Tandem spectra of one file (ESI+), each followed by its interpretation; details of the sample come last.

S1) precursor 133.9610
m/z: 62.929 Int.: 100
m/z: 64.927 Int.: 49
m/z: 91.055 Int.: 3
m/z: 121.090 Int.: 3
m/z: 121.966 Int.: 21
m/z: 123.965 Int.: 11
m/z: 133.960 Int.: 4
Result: Likely inorganic or metal-containing ion. It comes off at 53.0 min.

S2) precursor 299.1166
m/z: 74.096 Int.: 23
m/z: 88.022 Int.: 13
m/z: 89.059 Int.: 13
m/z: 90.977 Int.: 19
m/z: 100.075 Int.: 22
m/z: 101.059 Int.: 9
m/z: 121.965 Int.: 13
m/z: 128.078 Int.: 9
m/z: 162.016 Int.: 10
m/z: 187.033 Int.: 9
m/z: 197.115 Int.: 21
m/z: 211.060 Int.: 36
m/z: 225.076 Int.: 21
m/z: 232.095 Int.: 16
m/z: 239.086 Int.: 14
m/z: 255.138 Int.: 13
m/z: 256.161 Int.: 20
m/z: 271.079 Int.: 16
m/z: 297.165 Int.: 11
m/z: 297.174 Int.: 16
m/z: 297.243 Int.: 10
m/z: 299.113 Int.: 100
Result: Small ions: 74.096 C4H12N+. It comes off at 53.0 min.

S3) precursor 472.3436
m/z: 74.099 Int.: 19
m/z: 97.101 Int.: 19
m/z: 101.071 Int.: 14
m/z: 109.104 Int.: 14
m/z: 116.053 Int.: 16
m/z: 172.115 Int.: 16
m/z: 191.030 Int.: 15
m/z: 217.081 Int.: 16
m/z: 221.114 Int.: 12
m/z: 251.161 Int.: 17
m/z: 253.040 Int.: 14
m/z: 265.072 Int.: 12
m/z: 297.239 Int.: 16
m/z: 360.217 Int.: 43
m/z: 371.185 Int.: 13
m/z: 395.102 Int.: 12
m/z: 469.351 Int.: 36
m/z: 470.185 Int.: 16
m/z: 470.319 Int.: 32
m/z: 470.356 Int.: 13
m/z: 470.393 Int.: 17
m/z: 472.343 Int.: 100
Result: Small ions: 101.071 C4H9N2O+, 97.101 C7H13+. It comes off at 53.0 min.

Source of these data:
Mass spectrometer: maXis
Sample: run type: blank
Dataset: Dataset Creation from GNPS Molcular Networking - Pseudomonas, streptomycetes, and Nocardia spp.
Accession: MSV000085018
